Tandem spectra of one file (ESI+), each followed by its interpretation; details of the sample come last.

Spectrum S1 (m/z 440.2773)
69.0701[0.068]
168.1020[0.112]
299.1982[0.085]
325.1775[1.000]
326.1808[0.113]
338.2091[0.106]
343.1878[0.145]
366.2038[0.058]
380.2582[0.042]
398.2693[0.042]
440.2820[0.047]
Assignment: Candidate ion formulas, none certain: C20H43NO7P+, score 0.33. Fragments with one fitting formula: 69.0701 C5H9+. Retention 8.0 min.

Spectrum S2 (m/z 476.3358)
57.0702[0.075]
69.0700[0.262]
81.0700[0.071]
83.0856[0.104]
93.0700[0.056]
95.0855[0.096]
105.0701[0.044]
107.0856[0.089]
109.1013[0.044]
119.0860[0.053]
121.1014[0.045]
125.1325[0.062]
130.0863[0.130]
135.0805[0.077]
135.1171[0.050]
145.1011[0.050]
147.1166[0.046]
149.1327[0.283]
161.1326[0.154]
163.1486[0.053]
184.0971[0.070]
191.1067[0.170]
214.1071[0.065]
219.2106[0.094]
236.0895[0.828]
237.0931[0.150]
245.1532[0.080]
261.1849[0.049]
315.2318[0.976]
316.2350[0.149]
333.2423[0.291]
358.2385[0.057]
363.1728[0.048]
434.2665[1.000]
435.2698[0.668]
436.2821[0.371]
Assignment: Likely formula C28H45NO5 ([M+H]+, ion C28H46NO5+). Retention 8.0 min.

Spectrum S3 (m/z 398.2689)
109.1013[0.048] (C8H13+)
119.0856[0.047] (C9H11+)
143.0857[0.099] (C11H11+)
156.1020[0.182] (C8H14NO2+)
161.1325[0.041] (C12H17+)
168.1020[0.722] (C9H14NO2+)
182.0813[0.097] (C9H12NO3+)
182.1176[0.106] (C10H16NO2+)
199.1483[0.045] (C15H19+)
200.0919[1.000]
201.0952[0.060]
201.1638[0.050] (C15H21+)
210.1491[0.077] (C12H20NO2+)
213.1639[0.162] (C16H21+)
214.1075[0.103]
217.1951[0.082] (C16H25+)
225.1639[0.098] (C17H21+)
231.1744[0.089] (C16H23O+)
243.1747[0.042] (C17H23O+)
370.2744[0.105] (C24H36NO2+)
380.2585[0.315] (C25H34NO2+)
381.2618[0.049]
398.2689[0.735] (C25H36NO3+ precursor)
Assignment: Ion formula probably C25H36NO3+. Estimated probability 0.59. Retention 8.0 min.
Ranked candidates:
0.14 CC1CC(C)C2C(C=CC(C3(C)OC3C)C2C(=O)C2=C(O)C(C(C)C)N(C)C2=O)C1 as [M+H-H2O]+
0.04 CC=C(C)C1C(C)=CC2C=CCC(C)C2C1C(O)=C1C(=O)C(C(C)C)N(C)C1=O as [M+H]+ (in silico)
0.82 none of these

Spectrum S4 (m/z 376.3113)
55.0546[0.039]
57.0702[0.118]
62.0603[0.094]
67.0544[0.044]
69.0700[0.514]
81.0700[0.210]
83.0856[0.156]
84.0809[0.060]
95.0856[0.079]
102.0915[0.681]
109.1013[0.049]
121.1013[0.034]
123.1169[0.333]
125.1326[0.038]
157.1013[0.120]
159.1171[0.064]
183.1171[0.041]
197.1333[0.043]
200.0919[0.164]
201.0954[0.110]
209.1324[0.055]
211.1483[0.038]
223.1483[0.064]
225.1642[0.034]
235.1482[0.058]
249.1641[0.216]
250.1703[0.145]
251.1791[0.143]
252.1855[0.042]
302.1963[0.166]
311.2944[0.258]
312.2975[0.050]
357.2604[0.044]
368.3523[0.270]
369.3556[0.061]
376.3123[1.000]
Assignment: Fragments with one fitting formula: 159.1171 C12H15+, 157.1013 C12H13+, 125.1326 C9H17+, 123.1169 C9H15+, 109.1013 C8H13+, 102.0915 C5H12NO+, 95.0856 C7H11+, 84.0809 C5H10N+, 83.0856 C6H11+, 81.0700 C6H9+, 69.0700 C5H9+, 67.0544 C5H7+, 62.0603 C2H8NO+, 57.0702 C4H9+, 55.0546 C4H7+. Retention 8.0 min.

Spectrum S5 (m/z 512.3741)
57.0703[0.247] (C4H9+)
62.0603[0.072] (C2H8NO+)
69.0700[1.000] (C5H9+)
73.0285[0.275] (C3H5O2+)
81.0699[0.151] (C6H9+)
83.0856[0.351] (C6H11+)
85.0646[0.074] (C5H9O+)
95.0857[0.128] (C7H11+)
102.0915[0.174] (C5H12NO+)
107.0854[0.072] (C8H11+)
123.1169[0.167] (C9H15+)
125.1326[0.303] (C9H17+)
133.1013[0.084] (C10H13+)
145.1012[0.173] (C11H13+)
147.1171[0.081] (C11H15+)
159.1170[0.181] (C12H15+)
253.1951[0.161] (C19H25+)
273.0145[0.292]
282.0506[0.087]
287.0299[0.109]
309.2588[0.073] (C23H33+)
311.2947[0.368] (C20H39O2+)
368.3524[0.809]
369.3560[0.075]
379.3358[0.439] (C28H43+)
398.1277[0.126]
399.1373[0.281]
400.1438[0.098]
401.1495[0.400]
414.1200[0.086]
434.1859[0.129]
440.1638[0.075]
442.1773[0.145]
472.1962[0.250]
489.2145[0.095]
490.2099[0.173]
Assignment: Ion formula probably C32H50NO4+. This scan alone may not settle the call. Estimated probability 0.66. Retention 8.0 min.
Ranked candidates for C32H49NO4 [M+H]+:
0.22 1-(ergostan-3beta-yl)-aspartate, CC(C)C(C)C=CC(C)C1CCC2C3=CC=C4CC(OC(=O)C(N)CC(=O)O)CCC4(C)C3CCC21C
0.78 none of these

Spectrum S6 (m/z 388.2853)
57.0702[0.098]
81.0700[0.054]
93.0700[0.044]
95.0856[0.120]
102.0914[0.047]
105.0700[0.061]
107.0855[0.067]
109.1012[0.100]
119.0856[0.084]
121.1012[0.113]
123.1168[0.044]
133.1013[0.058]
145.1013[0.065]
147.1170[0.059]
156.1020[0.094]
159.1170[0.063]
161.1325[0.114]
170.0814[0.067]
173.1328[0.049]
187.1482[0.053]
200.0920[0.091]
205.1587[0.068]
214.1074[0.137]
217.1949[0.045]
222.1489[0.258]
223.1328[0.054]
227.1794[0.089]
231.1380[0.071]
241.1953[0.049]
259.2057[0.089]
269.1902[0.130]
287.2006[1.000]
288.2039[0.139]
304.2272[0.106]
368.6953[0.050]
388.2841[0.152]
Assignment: Candidate ion formulas, none certain: C24H38NO3+, score 0.53. If right, neutral C24H37NO3, [M+H]+. If C24H38NO3+: assigned ions: 304.2272 C19H30NO2+, 287.2006 C19H27O2+, 269.1902 C19H25O+, 259.2057 C18H27O+, 241.1953 C18H25+, 231.1380 C15H19O2+, 227.1794 C17H23+, 223.1328 C13H19O3+, 222.1489 C13H20NO2+, 217.1949 C16H25+, 205.1587 C14H21O+, 187.1482 C14H19+, 173.1328 C13H17+, 170.0814 C8H12NO3+, 161.1325 C12H17+, 159.1170 C12H15+, 156.1020 C8H14NO2+, 147.1170 C11H15+, 145.1013 C11H13+, 133.1013 C10H13+, 123.1168 C9H15+, 121.1012 C9H13+, 119.0856 C9H11+, 109.1012 C8H13+, 107.0855 C8H11+, 105.0700 C8H9+, 102.0914 C5H12NO+, 95.0856 C7H11+, 93.0700 C7H9+, 81.0700 C6H9+, 57.0702 C4H9+. Retention 8.0 min.

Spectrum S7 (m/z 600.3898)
69.0701[0.053] (C5H9+)
81.0700[0.072] (C6H9+)
86.0964[0.056] (C5H12N+)
93.0700[0.067] (C7H9+)
95.0492[0.049] (C6H7O+)
95.0856[0.135] (C7H11+)
105.0700[0.060] (C8H9+)
107.0856[0.079] (C8H11+)
109.1013[0.116] (C8H13+)
119.0856[0.091] (C9H11+)
121.1013[0.142] (C9H13+)
123.1169[0.148] (C9H15+)
133.1013[0.068] (C10H13+)
147.1169[0.078] (C11H15+)
161.0962[0.106] (C11H13O+)
161.1324[0.066] (C12H17+)
163.1118[0.094] (C11H15O+)
172.0970[0.136] (C8H14NO3+)
178.1227[0.080] (C11H16NO+)
179.1068[0.075] (C11H15O2+)
187.1482[0.075] (C14H19+)
217.1952[0.126] (C16H25+)
224.1281[0.092] (C12H18NO3+)
225.1122[0.071] (C12H17O4+)
227.1796[0.057] (C17H23+)
245.1901[0.607] (C17H25O+)
246.1937[0.059]
276.1960[0.680] (C17H26NO2+)
277.2020[0.058]
292.1908[0.491] (C17H26NO3+)
320.1857[1.000] (C18H26NO4+)
321.1892[0.101]
338.1959[0.094] (C18H28NO5+)
383.2949[0.057] (C26H39O2+)
411.2895[0.051] (C27H39O3+)
429.2997[0.173] (C27H41O4+)
Assignment: Ion formula probably C35H54NO7+. Estimated probability 0.78. Retention 8.0 min.

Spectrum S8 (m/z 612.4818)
62.0603[0.041] (C2H8NO+)
81.0700[0.120] (C6H9+)
84.0809[0.064] (C5H10N+)
102.0915[0.311] (C5H12NO+)
123.1169[0.301] (C9H15+)
145.0496[0.094] (C6H9O4+)
311.2946[0.427] (C20H39O2+)
312.2979[0.047]
368.3522[1.000] (C23H46NO2+)
369.3555[0.131]
394.3676[0.045] (C25H48NO2+)
612.4830[0.497] (C35H66NO7+ precursor)
Assignment: Ion formula probably C35H66NO7+. Estimated probability 0.62. Retention 8.0 min.
Ranked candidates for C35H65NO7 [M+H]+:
0.20 CCCCCCCCCCCCCCCCCC(=O)OCCN1C(C)(C)CC(OC(=O)CCC(=O)OCCO)CC1(C)C (in silico)
0.80 none of these

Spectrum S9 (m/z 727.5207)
100.1121[0.351] (C6H14N+)
200.1647[0.189] (C11H22NO2+)
210.1490[1.000] (C12H20NO2+)
211.1524[0.106]
228.1596[0.456] (C12H22NO3+)
229.1629[0.047]
328.2118[0.136] (C17H30NO5+)
555.3638[0.060] (C29H51N2O8+)
682.4630[0.106] (C36H64N3O9+)
727.5219[0.049] (C38H71N4O9+ precursor)
Assignment: Ion formula probably C38H71N4O9+. Estimated probability 0.59. Retention 8.0 min.

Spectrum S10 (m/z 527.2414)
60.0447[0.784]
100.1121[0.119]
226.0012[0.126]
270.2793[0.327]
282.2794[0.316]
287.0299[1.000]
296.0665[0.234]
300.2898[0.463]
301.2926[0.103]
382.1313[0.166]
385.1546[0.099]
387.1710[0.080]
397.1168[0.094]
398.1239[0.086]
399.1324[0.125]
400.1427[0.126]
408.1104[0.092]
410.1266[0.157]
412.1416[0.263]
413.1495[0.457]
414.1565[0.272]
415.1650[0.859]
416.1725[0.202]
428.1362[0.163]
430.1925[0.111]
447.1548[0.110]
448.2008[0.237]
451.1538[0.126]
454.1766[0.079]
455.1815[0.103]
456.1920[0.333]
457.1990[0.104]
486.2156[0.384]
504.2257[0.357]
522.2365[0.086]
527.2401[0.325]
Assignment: Fragments with one fitting formula: 100.1121 C6H14N+, 60.0447 C2H6NO+. Retention 8.0 min.

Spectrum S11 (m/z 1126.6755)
86.0964[0.612] (C5H12N+)
100.1121[0.345] (C6H14N+)
128.1070[0.843] (C7H14NO+)
156.1020[0.977] (C8H14NO2+)
166.0863[1.000] (C9H12NO2+)
171.1127[0.074] (C8H15N2O2+)
185.1286[0.082] (C9H17N2O2+)
211.1441[0.097] (C11H19N2O2+)
224.1645[0.238] (C13H22NO2+)
226.1073[0.069] (C11H16NO4+)
255.2068[0.041] (C14H27N2O2+)
257.1497[0.120] (C12H21N2O4+)
298.2124[0.489] (C15H28N3O3+)
309.1811[0.067] (C16H25N2O4+)
342.2021[0.052] (C16H28N3O5+)
353.2070[0.050] (C18H29N2O5+)
384.2492[0.493] (C19H34N3O5+)
385.2521[0.043]
469.3018[0.044]
493.3022[0.099]
596.4017[0.107]
606.3862[0.163]
1126.6768[0.113] (C57H92N9O14+ precursor)
Assignment: Tentatively SDZ 90-215, CCC(C)C1C(=O)N(C)C(C(C)CC)C(=O)NCC(=O)N(C)C(C(C)C)C(=O)NC(Cc2ccc(OC)cc2)C(=O)OC(C)C(=O)N2CCCCC2C(=O)N(C)C(C(C)C)C(=O)NC(C(C)C)C(=O)N(C)C(CC(=O)O)C(=O)N1C or a related isomer (C57H91N9O14, [M+H]+). Likely class: Peptidomimetics. Estimated probability 0.52. Retention 8.0 min.
Ranked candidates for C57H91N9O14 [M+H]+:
0.39 SDZ 90-215, CCC(C)C1C(=O)N(C)C(C(C)CC)C(=O)NCC(=O)N(C)C(C(C)C)C(=O)NC(Cc2ccc(OC)cc2)C(=O)OC(C)C(=O)N2CCCCC2C(=O)N(C)C(C(C)C)C(=O)NC(C(C)C)C(=O)N(C)C(CC(=O)O)C(=O)N1C
0.61 none of these

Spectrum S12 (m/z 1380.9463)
100.1120[0.236] (C6H14N+)
200.1645[0.156] (C11H22NO2+)
210.1487[1.000] (C12H20NO2+)
211.1521[0.051]
228.1593[0.456] (C12H22NO3+)
328.2114[0.161] (C17H30NO5+)
455.3112[0.064] (C24H43N2O6+)
555.3632[0.116]
682.4617[0.606]
683.4652[0.109]
Assignment: Tentatively Enniatin A, CCC(C)C1C(=O)OC(C(C)C)C(=O)N(C)C(C(C)CC)C(=O)OC(C(C)C)C(=O)N(C)C(C(C)CC)C(=O)OC(C(C)C)C(=O)N1C or a related isomer (C36H63N3O9, [2M+NH4]+). Another ion of the same compound would help confirm this. Estimated probability 0.52. Retention 8.0 min.

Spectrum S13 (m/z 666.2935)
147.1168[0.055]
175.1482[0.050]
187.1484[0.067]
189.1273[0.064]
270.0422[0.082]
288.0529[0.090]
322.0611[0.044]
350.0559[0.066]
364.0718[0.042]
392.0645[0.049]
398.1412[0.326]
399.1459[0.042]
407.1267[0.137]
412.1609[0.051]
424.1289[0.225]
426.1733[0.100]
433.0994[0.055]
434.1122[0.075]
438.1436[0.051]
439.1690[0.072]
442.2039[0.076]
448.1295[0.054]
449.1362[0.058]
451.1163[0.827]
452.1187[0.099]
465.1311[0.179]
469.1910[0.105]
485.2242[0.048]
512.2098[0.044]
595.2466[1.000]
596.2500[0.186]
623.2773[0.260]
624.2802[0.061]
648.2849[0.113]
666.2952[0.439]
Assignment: Fragments with one fitting formula: 147.1168 C11H15+. Retention 8.1 min.

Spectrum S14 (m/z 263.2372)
55.0545[0.037] (C4H7+)
57.0702[0.068] (C4H9+)
67.0544[0.248] (C5H7+)
69.0700[0.075] (C5H9+)
71.0856[0.046] (C5H11+)
79.0543[0.046] (C6H7+)
81.0700[0.435] (C6H9+)
83.0855[0.091] (C6H11+)
85.0648[0.032] (C5H9O+)
91.0542[0.038] (C7H7+)
93.0700[0.111] (C7H9+)
95.0856[0.523] (C7H11+)
97.0649[0.035] (C6H9O+)
97.1013[0.064] (C7H13+)
99.0805[0.042] (C6H11O+)
105.0700[0.058] (C8H9+)
107.0856[0.096] (C8H11+)
109.1013[0.404] (C8H13+)
119.0856[0.086] (C9H11+)
121.1012[0.154] (C9H13+)
123.1169[0.196] (C9H15+)
133.1013[0.120] (C10H13+)
135.1169[0.110] (C10H15+)
137.1326[0.083] (C10H17+)
147.1169[0.110] (C11H15+)
149.1326[0.111] (C11H17+)
151.1482[0.057] (C11H19+)
161.1325[0.113] (C12H17+)
163.1482[0.099] (C12H19+)
165.1639[0.072] (C12H21+)
175.1482[0.087] (C13H19+)
179.1795[0.043] (C13H23+)
189.1641[0.059] (C14H21+)
245.2265[0.423] (C18H29+)
246.2300[0.042]
263.2371[1.000] (C18H31O+ precursor)
Assignment: Ion formula C18H31O+; adduct and structure open. Likely class: Fatty Acyls. Estimated probability 1.00. Retention 8.1 min.

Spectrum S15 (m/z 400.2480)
81.0699[0.136] (C6H9+)
93.0699[0.096] (C7H9+)
95.0856[0.130] (C7H11+)
105.0700[0.194] (C8H9+)
107.0856[0.167] (C8H11+)
109.1013[0.114] (C8H13+)
119.0856[0.134] (C9H11+)
121.1011[0.098] (C9H13+)
123.0805[0.278] (C8H11O+)
133.1012[0.104] (C10H13+)
143.0856[0.112] (C11H11+)
145.1013[0.250] (C11H13+)
156.1019[0.198] (C8H14NO2+)
157.1051[0.095]
159.1169[0.356] (C12H15+)
168.1020[0.675] (C9H14NO2+)
169.1054[0.426]
177.1275[0.298] (C12H17O+)
182.0815[0.128] (C9H12NO3+)
182.1177[0.219] (C10H16NO2+)
183.1210[0.162]
195.0654[0.358] (C10H11O4+)
196.0969[0.309] (C10H14NO3+)
200.0919[1.000] (C9H14NO4+)
201.0953[0.597]
201.1640[0.662] (C15H21+)
202.1675[0.121]
213.1641[0.127] (C16H21+)
214.1075[0.713] (C10H16NO4+)
214.1671[0.193]
215.1109[0.516]
226.1673[0.112]
371.2777[0.215]
381.2618[0.582]
382.2698[0.099]
400.2427[0.117]
Assignment: Likely formula C24H33NO4 ([M+H]+, ion C24H34NO4+). This scan alone may not settle the call. Estimated probability 0.83. Retention 8.1 min.
Ranked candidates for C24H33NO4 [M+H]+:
0.26 CC=CC=CC1C=CC2CC(C)CCC2C1(C)C(=O)C1C(=O)NC(C(C)O)C1=O
0.18 CC=CC=CC1C=CC2CC(C)CCC2C1(C)C(O)=C1C(=O)C(CO)N(C)C1=O
0.56 none of these

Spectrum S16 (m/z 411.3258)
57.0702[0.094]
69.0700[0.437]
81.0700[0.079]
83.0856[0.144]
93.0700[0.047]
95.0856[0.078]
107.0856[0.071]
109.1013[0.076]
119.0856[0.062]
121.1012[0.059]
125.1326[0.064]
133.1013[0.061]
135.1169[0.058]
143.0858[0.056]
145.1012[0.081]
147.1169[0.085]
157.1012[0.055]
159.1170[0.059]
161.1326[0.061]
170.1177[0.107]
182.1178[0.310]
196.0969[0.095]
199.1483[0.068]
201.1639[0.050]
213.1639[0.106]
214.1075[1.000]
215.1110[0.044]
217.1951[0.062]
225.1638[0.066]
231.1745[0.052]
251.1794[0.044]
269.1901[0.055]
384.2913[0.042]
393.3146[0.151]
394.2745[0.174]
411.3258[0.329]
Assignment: Ion formula C28H43O2+; adduct and structure open. This scan alone may not settle the call. Some main peaks are unassigned, so the spectrum may be mixed. Retention 8.1 min.

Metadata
Organism: Alternaria
Mass spectrometer: Q Exactive
Material: fungal culture extract
Time: 3 weeks
Method: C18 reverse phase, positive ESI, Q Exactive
Extract: ethyl acetate
Dataset: Chemical and Genetic Fungal Diversity
Tags: LCMS, ALTERNARIA
Repository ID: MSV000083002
